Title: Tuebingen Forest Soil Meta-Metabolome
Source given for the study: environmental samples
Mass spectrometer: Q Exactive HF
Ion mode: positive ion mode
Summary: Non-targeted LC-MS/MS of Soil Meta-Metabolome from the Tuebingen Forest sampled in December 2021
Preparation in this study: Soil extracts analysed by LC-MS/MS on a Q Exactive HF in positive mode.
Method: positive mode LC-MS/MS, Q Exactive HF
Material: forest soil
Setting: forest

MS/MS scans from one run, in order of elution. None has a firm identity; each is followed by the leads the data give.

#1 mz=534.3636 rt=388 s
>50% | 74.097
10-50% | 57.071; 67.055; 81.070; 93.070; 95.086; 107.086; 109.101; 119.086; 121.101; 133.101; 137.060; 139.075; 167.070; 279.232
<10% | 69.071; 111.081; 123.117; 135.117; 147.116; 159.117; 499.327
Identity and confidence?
Low-mass fragments fit 167.070 C9H11O3+, 119.086 C9H11+, 111.081 C7H11O+, 109.101 C8H13+, 107.086 C8H11+, 95.086 C7H11+, 93.070 C7H9+, 81.070 C6H9+.

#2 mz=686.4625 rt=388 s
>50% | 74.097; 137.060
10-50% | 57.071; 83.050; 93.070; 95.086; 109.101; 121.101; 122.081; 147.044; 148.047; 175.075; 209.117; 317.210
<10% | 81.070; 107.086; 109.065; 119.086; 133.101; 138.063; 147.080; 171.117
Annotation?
Low-mass fragments fit 147.080 C10H11O+, 122.081 C4H12NO3+, 119.086 C9H11+, 109.101 C8H13+, 109.065 C7H9O+, 107.086 C8H11+, 95.086 C7H11+, 93.070 C7H9+, 83.050 C5H7O+, 81.070 C6H9+.

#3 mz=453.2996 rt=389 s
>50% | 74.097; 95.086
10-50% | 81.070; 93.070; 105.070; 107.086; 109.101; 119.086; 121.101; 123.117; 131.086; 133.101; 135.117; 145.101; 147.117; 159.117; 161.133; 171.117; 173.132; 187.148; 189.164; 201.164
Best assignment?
Ion formula probably C29H41O4+. Estimated probability 0.78.
Peaks:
  201.164 C15H21+
  189.164 C14H21+
  187.148 C14H19+
  161.133 C12H17+
  119.086 C9H11+
  109.101 C8H13+
  107.086 C8H11+
  105.070 C8H9+
  95.086 C7H11+
  93.070 C7H9+
  81.070 C6H9+

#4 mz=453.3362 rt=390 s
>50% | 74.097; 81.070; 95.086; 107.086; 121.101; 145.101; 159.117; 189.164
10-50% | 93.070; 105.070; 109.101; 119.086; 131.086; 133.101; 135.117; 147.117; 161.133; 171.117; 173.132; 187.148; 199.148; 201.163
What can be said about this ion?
Ion formula C30H45O3+; adduct and structure open. Estimated probability 1.00.
Peaks:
  201.163 C15H21+
  199.148 C15H19+
  189.164 C14H21+
  187.148 C14H19+
  161.133 C12H17+
  119.086 C9H11+
  109.101 C8H13+
  107.086 C8H11+
  105.070 C8H9+
  95.086 C7H11+
  93.070 C7H9+
  81.070 C6H9+

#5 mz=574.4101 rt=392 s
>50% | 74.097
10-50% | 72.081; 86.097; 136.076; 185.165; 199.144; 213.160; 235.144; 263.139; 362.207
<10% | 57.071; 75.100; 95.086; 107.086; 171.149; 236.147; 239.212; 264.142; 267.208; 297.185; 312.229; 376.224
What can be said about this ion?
Low-mass fragments fit 171.149 C9H19N2O+, 136.076 C8H10NO+, 86.097 C5H12N+, 74.097 C4H12N+, 72.081 C4H10N+. Often a marker: 136.076 (tyrosine immonium), 86.097 (leucine or isoleucine immonium); isomers are possible.

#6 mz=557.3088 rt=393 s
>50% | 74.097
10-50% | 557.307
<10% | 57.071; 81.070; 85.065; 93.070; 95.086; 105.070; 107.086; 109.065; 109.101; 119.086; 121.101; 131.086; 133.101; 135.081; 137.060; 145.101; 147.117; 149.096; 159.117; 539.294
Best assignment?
Low-mass fragments fit 107.086 C8H11+, 95.086 C7H11+, 81.070 C6H9+, 74.097 C4H12N+.

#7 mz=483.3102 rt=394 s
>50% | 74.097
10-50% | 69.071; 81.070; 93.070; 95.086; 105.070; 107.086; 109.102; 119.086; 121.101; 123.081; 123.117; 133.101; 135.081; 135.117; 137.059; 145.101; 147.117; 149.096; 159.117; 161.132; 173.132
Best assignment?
Ion formula probably C30H43O5+. This ion alone may not settle the call. Estimated probability 0.86.
Peaks:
  161.132 C12H17+
  137.059 C8H9O2+
  135.081 C9H11O+
  123.081 C8H11O+
  119.086 C9H11+
  109.102 C8H13+
  107.086 C8H11+
  105.070 C8H9+
  95.086 C7H11+
  93.070 C7H9+
  81.070 C6H9+
  69.071 C5H9+

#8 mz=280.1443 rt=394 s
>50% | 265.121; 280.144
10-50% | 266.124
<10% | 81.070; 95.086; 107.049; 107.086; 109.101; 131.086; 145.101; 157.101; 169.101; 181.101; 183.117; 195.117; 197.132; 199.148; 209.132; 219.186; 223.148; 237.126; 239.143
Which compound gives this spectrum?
Tentatively Verubulin, COc1ccc(N(C)c2nc(C)nc3ccccc23)cc1 (C17H17N3O, [M+H]+). Estimated probability 0.58.
Peaks:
  280.144 precursor
  265.121 C16H15N3O+•
  237.126 C15H15N3+•
  209.132 C16H17+ (CHN3O lost)
  195.117 C15H15+ (C2H3N3O lost)
  183.117 C14H15+ (C3H3N3O lost)
  181.101 C14H13+ (C3H5N3O lost)
  169.101 C13H13+
  109.101 C8H13+
  107.049 C7H7O+
  95.086 C7H11+
  81.070 C6H9+
Possible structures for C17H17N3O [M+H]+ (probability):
  Verubulin, COc1ccc(N(C)c2nc(C)nc3ccccc23)cc1: 0.58
  not listed: 0.42

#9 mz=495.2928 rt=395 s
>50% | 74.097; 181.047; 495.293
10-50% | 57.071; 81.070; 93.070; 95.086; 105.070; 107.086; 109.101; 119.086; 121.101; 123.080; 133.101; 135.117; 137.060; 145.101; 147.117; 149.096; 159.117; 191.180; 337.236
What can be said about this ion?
Low-mass fragments fit 123.080 C8H11O+, 119.086 C9H11+, 109.101 C8H13+, 107.086 C8H11+, 105.070 C8H9+, 95.086 C7H11+, 93.070 C7H9+, 74.097 C4H12N+.

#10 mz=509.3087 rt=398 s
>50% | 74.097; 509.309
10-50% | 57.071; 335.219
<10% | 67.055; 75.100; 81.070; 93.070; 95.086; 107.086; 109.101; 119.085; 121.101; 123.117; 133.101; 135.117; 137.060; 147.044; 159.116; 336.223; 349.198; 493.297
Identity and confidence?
Low-mass fragments fit 95.086 C7H11+, 81.070 C6H9+, 74.097 C4H12N+.

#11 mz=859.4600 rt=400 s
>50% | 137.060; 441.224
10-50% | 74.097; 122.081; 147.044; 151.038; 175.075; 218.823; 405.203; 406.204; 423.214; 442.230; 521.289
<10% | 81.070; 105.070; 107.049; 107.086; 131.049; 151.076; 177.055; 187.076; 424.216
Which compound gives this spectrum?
Ion C48H68NaO12+, likely [2M+Na]+ of C24H34O6; structure open. This ion alone may not settle the call. Estimated probability 0.92.
Peaks:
  521.289 C30H42NaO6+
  423.214 C24H32NaO5+
  405.203 C24H30NaO4+
  187.076 C12H11O2+
  177.055 C10H9O3+
  175.075 C11H11O2+
  151.076 C9H11O2+
  151.038 C8H7O3+
  147.044 C9H7O2+
  137.060 C8H9O2+
  131.049 C9H7O+
  107.086 C8H11+
  107.049 C7H7O+
  105.070 C8H9+
  81.070 C6H9+

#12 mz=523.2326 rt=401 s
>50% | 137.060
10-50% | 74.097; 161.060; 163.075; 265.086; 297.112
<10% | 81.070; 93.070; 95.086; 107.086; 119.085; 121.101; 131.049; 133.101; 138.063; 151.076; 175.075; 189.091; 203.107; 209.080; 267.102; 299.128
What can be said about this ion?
Low-mass fragments fit 151.076 C9H11O2+, 119.085 C9H11+, 107.086 C8H11+, 95.086 C7H11+, 81.070 C6H9+.

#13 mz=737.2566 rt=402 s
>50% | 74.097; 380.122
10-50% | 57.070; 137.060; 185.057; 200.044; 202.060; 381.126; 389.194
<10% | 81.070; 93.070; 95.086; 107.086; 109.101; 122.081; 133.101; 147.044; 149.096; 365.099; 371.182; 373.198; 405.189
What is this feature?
Ion formula probably C40H42NaO12+. This ion alone may not settle the call. Estimated probability 0.87.
Peaks:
  405.189 C20H30NaO7+
  389.194 C20H30NaO6+
  380.122 C20H21NaO6+•
  373.198 C20H30NaO5+
  202.060 C10H11NaO3+•
  200.044 C10H9NaO3+•
  185.057 C10H10NaO2+
  147.044 C9H7O2+
  137.060 C8H9O2+
  109.101 C8H13+
  107.086 C8H11+
  95.086 C7H11+
  93.070 C7H9+
  81.070 C6H9+
  57.070 C4H9+

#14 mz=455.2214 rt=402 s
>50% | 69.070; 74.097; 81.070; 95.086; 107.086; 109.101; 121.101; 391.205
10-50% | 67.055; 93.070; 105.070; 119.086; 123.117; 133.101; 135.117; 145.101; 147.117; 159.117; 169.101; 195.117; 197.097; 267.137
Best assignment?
Neutral losses: CH2O2 + H2O to 391.205. Low-mass fragments fit 169.101 C13H13+, 119.086 C9H11+, 109.101 C8H13+, 107.086 C8H11+, 105.070 C8H9+, 95.086 C7H11+, 93.070 C7H9+, 81.070 C6H9+, 74.097 C4H12N+.

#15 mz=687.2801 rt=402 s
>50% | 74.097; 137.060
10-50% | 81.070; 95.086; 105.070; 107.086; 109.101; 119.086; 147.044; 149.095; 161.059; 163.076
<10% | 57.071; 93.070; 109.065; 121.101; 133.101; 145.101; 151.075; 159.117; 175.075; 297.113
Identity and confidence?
Low-mass fragments fit 119.086 C9H11+, 109.101 C8H13+, 109.065 C7H9O+, 107.086 C8H11+, 105.070 C8H9+, 95.086 C7H11+, 93.070 C7H9+, 81.070 C6H9+.

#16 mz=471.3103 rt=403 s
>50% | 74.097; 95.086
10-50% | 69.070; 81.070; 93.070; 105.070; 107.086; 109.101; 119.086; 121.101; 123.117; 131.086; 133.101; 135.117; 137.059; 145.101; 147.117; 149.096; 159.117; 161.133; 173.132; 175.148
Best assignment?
Ion formula probably C29H43O5+. This spectrum alone may not be enough to confirm it. Estimated probability 0.78.
Peaks:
  175.148 C13H19+
  161.133 C12H17+
  137.059 C8H9O2+
  119.086 C9H11+
  109.101 C8H13+
  107.086 C8H11+
  105.070 C8H9+
  95.086 C7H11+
  93.070 C7H9+
  81.070 C6H9+
  69.070 C5H9+

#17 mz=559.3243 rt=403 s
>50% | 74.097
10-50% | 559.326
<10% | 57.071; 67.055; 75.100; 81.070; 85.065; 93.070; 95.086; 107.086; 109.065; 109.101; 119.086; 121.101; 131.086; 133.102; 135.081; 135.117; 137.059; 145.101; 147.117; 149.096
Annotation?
Low-mass fragments fit 107.086 C8H11+, 95.086 C7H11+, 81.070 C6H9+, 74.097 C4H12N+.

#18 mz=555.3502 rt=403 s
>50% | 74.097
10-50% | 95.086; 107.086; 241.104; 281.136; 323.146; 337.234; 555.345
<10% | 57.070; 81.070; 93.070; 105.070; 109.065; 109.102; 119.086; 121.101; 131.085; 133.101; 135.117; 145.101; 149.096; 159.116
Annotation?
Low-mass fragments fit 119.086 C9H11+, 109.102 C8H13+, 109.065 C7H9O+, 107.086 C8H11+, 105.070 C8H9+, 95.086 C7H11+, 93.070 C7H9+, 81.070 C6H9+, 74.097 C4H12N+.

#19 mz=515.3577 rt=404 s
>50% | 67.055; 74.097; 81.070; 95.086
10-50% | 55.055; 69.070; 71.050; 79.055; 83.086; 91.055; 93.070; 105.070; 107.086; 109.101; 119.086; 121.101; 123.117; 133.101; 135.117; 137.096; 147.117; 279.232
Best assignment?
Low-mass fragments fit 137.096 C9H13O+, 119.086 C9H11+, 109.101 C8H13+, 107.086 C8H11+, 105.070 C8H9+, 95.086 C7H11+, 93.070 C7H9+, 91.055 C7H7+, 83.086 C6H11+, 81.070 C6H9+, 79.055 C6H7+, 74.097 C4H12N+, 71.050 C4H7O+.

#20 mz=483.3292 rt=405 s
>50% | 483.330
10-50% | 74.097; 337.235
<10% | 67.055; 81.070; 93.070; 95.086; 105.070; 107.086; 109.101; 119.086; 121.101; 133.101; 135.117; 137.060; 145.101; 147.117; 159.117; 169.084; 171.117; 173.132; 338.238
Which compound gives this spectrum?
Low-mass fragments fit 119.086 C9H11+, 109.101 C8H13+, 107.086 C8H11+, 105.070 C8H9+, 95.086 C7H11+, 93.070 C7H9+, 81.070 C6H9+, 67.055 C5H7+.

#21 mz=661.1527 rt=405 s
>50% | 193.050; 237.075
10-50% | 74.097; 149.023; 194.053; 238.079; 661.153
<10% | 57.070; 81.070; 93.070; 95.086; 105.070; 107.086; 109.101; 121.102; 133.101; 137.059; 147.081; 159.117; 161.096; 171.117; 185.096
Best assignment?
Low-mass fragments fit 107.086 C8H11+, 95.086 C7H11+, 93.070 C7H9+, 81.070 C6H9+, 74.097 C4H12N+.

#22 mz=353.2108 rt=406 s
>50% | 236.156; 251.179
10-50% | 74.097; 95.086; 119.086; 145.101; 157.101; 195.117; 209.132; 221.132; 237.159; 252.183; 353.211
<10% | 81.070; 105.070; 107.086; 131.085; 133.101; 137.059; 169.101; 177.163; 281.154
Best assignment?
Ion formula probably C23H29O3+. Estimated probability 0.83.
Peaks:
  353.211 precursor
  281.154 C19H21O2+ (C4H8O lost)
  251.179 C19H23+
  236.156 C18H20+•
  221.132 C17H17+
  209.132 C16H17+
  195.117 C15H15+
  177.163 C13H21+
  169.101 C13H13+
  137.059 C8H9O2+
  119.086 C9H11+
  107.086 C8H11+
  105.070 C8H9+
  95.086 C7H11+
  81.070 C6H9+
